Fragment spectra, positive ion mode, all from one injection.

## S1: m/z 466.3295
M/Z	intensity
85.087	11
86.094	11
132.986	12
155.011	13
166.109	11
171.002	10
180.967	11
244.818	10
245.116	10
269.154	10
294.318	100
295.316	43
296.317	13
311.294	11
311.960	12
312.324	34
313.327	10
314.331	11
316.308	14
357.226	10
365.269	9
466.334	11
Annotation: Composition C23H49NO6P+; not identified further. A better scan would help confirm this. RT 7.6 min.

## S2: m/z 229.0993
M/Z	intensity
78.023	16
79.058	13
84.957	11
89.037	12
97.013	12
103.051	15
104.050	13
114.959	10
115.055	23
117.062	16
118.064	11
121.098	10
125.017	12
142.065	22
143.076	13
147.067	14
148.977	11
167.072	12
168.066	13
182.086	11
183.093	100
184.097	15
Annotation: Composition C13H13N2O2+; not identified further. A better scan would help confirm this. RT 3.1 min.

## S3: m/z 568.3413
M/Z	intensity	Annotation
60.032	11
86.095	25
93.070	11	C7H9+
104.111	22
105.113	13
125.002	16
143.125	10
146.982	12
167.069	12	C9H11O3+
184.074	100	C5H15NO4P+
185.080	21	C9H13O4+
244.949	11
282.278	22	C18H36NO+
321.210	10
328.338	12
352.997	10
427.322	12	C28H43O3+ (loss of C2H8NO4P)
445.259	10
504.980	11
507.247	10
509.143	9
509.219	10
Annotation: Tentative composition C30H51NO7P+. Likely class: Glycerophospholipids. (p = 0.87). RT 6.5 min.

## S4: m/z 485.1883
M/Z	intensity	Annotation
72.025	5
99.050	4
117.055	15	C5H9O3+
118.059	6
127.052	100	C5H7N2O2+
128.050	10	C9H6N+
129.058	5
218.110	6
243.097	12	C10H15N2O5+
245.071	5	C16H9N2O+
443.293	5
Annotation: Tentative composition C20H29N4O10+. A better scan would help confirm this. (p = 0.73). RT 0.9 min.
Chance of each structure for C10H14N2O5 [2M+H]+: Thymidine, Cc1cn(C2CC(O)C(CO)O2)c(=O)[nH]c1=O: 0.30; none of these: 0.70

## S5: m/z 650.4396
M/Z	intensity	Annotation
82.960	11
93.072	11
109.102	11	C8H13+
120.085	13
146.044	12	C5H8NO4+
155.013	14
165.127	13	C11H17O+
184.075	100
186.200	11
210.200	12
214.988	12
242.280	12
251.182	12
259.177	12
315.012	12
321.247	11
333.172	12	C19H25O5+
377.335	15
464.218	13
530.332	12
552.397	11
601.265	11
Annotation: Likely the lipid PC 25:1;O (C33H64NO9P, [M+H]+). (p = 0.75). RT 7.8 min.

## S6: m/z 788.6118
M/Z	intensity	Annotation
104.107	7	C5H14NO+
130.086	8	C6H12NO2+
184.076	100	C12H10NO+
185.080	9
200.857	10
210.108	9
217.136	7
282.280	8	C18H36NO+
332.973	7
343.081	7
351.158	8
367.142	9
397.147	7
421.287	7
475.204	9
506.375	8
605.555	13
606.579	8
621.133	8
629.399	8
648.523	7
786.609	15
Annotation: A weak lead: PC 36:1, C44H86NO8P, [M+H]+. (p = 0.58). RT 7.3 min.

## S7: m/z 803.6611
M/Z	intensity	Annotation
105.946	9
183.969	8
184.074	100
185.077	16
186.081	9
256.961	9
265.248	10
268.258	8
306.278	8	C20H36NO+
319.221	8
367.141	7
391.376	9
415.805	7
418.338	8
503.328	7
549.509	9	C31H70N2O3P+
619.272	7
620.281	9
632.260	7
660.592	8	C42H78NO4+ (loss of C3H14NO3P)
661.620	11
687.644	11
Annotation: Tentative composition C45H92N2O7P+. A better scan would help confirm this. (p = 0.81). RT 7.5 min.

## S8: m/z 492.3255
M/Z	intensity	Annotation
124.043	14
161.128	9
165.089	13
181.039	9
214.010	11
214.086	13
223.182	9
224.101	10
251.049	52
292.259	10
300.155	15
307.112	51	C16H20O4P+ (loss of C12H27N)
308.113	21
337.336	10
360.333	11
361.828	10
363.174	100	C20H28O4P+ (loss of C8H19N)
364.182	24
389.793	10
419.225	26
426.320	10
450.340	10
Annotation: Tentative composition C28H47NO4P+. Another ion of the same compound would help confirm this. (p = 0.77). RT 8.2 min.

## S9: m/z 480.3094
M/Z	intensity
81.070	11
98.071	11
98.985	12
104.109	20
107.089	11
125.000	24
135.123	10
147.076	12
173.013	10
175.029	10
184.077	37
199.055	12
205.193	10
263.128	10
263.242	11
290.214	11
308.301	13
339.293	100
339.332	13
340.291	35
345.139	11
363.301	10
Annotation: Composition C23H47NO7P+; not identified further. A better scan would help confirm this. RT 6.8 min.

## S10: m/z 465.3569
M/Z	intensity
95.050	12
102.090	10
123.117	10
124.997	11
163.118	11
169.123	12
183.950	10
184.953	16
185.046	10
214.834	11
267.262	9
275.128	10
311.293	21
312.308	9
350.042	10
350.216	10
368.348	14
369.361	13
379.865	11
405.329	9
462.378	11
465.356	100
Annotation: Tentative composition C28H49O5+. RT 8.5 min.

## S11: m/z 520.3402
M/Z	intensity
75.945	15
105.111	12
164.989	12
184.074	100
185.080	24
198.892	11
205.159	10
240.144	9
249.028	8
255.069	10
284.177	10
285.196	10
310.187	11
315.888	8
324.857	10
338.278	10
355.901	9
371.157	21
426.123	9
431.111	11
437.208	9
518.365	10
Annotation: A weak lead: LPC 18:2, C26H50NO7P, [M+H]+. RT 6.4 min.

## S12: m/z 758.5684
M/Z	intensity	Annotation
116.896	11
138.058	11
155.011	13	C3H8O5P+
184.076	100	C12H10NO+
184.102	14
185.082	19	C9H13O4+
207.262	14
229.113	14
236.110	10
264.268	11	C18H34N+
290.180	10
339.175	13
378.092	11
389.169	11
421.214	10
438.144	11
447.253	13	C22H40O7P+
448.802	10
487.222	10
490.163	14
499.531	10
755.466	11
Annotation: Ion C42H81NO8P+, likely [M+H]+ of C42H80NO8P; structure open. Likely class: Glycerophospholipids. (p = 0.79). RT 7.1 min.

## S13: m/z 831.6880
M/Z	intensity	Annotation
98.985	10	H4O4P+
104.111	9
114.065	9
134.093	8
183.793	10
184.076	100	C12H10NO+
185.077	16
186.077	11	C8H12NO4+
264.161	8	C15H22NO3+
264.271	8	C18H34N+
285.240	8
297.365	10
342.106	12
450.377	9
526.302	8
586.056	8
657.370	9
688.642	10
689.648	14
690.642	12	C44H84NO4+ (loss of C3H12NO3P)
691.700	8
828.563	10
Annotation: A weak lead: SM 42:1;O3, C47H95N2O7P, [M+H]+. A better scan would help confirm this. (p = 0.67). RT 7.4 min.

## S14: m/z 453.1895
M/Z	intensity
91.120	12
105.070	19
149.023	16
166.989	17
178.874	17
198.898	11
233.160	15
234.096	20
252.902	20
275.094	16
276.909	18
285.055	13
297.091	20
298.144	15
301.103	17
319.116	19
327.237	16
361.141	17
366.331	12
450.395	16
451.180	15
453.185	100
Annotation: Tentative composition C24H30NaO7+. Another ion of the same compound would help confirm this. RT 5.8 min.

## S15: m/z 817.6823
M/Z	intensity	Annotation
104.109	9
107.054	9
167.025	9
184.075	100
185.077	11
209.035	8
283.018	7
317.221	7	C19H29N2O2+
340.303	9
364.336	8
371.186	9
421.238	8
428.799	7
467.217	7
512.283	10
516.317	7
570.716	7
575.508	12
605.552	9	C39H73O4+
633.575	8
675.625	7
815.693	12
Annotation: Likely the lipid PC O-38:2 (C46H90NO7P, [M+NH4]+). (p = 0.75). RT 7.1 min.

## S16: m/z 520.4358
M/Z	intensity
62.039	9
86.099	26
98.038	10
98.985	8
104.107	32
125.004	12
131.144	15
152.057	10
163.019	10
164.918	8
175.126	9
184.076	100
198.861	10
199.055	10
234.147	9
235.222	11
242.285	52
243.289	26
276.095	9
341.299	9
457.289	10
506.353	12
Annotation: Small ions: 131.144 C8H19O+, 104.107 C5H14NO+. No formula scored well. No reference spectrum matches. RT 7.4 min.

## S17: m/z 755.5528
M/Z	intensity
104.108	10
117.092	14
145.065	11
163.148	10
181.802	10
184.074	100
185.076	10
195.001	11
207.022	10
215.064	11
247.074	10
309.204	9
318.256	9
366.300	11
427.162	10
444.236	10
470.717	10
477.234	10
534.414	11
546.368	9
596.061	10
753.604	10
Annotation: Small ions: 163.148 C12H19+, 104.108 C5H14NO+. No formula scored well. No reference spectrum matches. RT 7.7 min.

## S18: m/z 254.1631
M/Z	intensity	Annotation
84.904	5
94.040	14	C4H4N3+ (loss of C7H16N2O2)
98.060	7	C5H8NO+ (loss of C6H12N4O)
110.035	16	C4H4N3O+ (loss of C7H16N2O)
112.026	5
117.059	5
119.038	9
125.071	7	C6H9N2O+ (loss of C5H11N3O)
128.062	5
134.974	5
136.065	11
137.046	100	C5H5N4O+ (loss of C6H15NO)
138.049	20
154.074	5
193.007	5
194.862	5
195.113	16	C10H15N2O2+ (loss of CH5N3)
Annotation: Tentative composition C11H20N5O2+. A better scan would help confirm this. (p = 0.58). RT 0.6 min.
Chance of each structure for C11H19N5O2 [M+H]+: Verpacamide A, NC(N)=NCCCC1NC(=O)C2CCCN2C1=O: 0.35; none of these: 0.65

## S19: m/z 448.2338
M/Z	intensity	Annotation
98.983	10
105.072	8
115.845	8
123.084	8
126.086	12
133.065	100	C9H9O+
134.069	18
173.012	7
177.092	9	C11H13O2+
188.960	10
231.076	8
236.975	8
260.116	8
266.762	12
267.945	8
291.142	9	C13H23O7+ (loss of C11H11N)
322.165	8	C17H24NO5+ (loss of C7H10O2)
332.033	7
355.103	9
358.192	7
365.049	9
367.130	7
Annotation: Tentative composition C24H34NO7+. (p = 0.60). RT 6.0 min.

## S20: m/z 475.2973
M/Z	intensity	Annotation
118.929	4
147.112	9
169.087	5
189.157	4
215.858	4
251.048	95
252.050	15
253.055	9
307.110	100	C16H20O4P+ (loss of C12H24)
308.114	16
325.119	5
363.171	63	C20H28O4P+ (loss of C8H16)
364.177	12
Annotation: [M+H]+ of C28H43O4P; best candidate, uncertain: bis(2,4-ditert-butylphenyl) hydrogen phosphate, CC(C)(C)c1ccc(OP(=O)(O)Oc2ccc(C(C)(C)C)cc2C(C)(C)C)c(C(C)(C)C)c1. Likely class: Organic phosphoric acids and derivatives. (p = 0.67). RT 8.2 min.
Chance of each structure for C28H43O4P [M+H]+: bis(2,4-ditert-butylphenyl) hydrogen phosphate, CC(C)(C)c1ccc(OP(=O)(O)Oc2ccc(C(C)(C)C)cc2C(C)(C)C)c(C(C)(C)C)c1: 0.67; none of these: 0.33

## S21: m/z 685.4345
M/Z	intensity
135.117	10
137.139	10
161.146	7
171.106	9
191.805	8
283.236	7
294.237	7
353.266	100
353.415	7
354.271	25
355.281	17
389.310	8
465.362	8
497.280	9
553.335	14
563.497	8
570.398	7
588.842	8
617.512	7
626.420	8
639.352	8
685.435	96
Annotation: Tentative composition C42H63NaO4P+. Another ion of the same compound would help confirm this. RT 8.5 min.

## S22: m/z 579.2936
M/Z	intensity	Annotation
133.067	12
166.997	5
171.000	6
171.107	6
216.109	5
226.120	7
233.901	6
245.078	10	C12H14NaO4+
248.768	5
287.032	5
298.212	7
301.075	5
301.142	100
302.145	25
302.195	5
303.144	9
306.160	5
310.348	5
336.125	5
368.362	8
405.201	6	C24H30NaO4+ (loss of C8H14O4)
481.229	5
Annotation: Tentative composition C32H44NaO8+. (p = 0.75). RT 7.3 min.

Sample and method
Species named by the depositors: Homo sapiens
Mass spectrometer: maXis
Preparation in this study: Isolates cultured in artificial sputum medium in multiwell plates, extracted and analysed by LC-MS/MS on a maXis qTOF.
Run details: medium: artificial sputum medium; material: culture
Dataset: CF Strains ASM Media
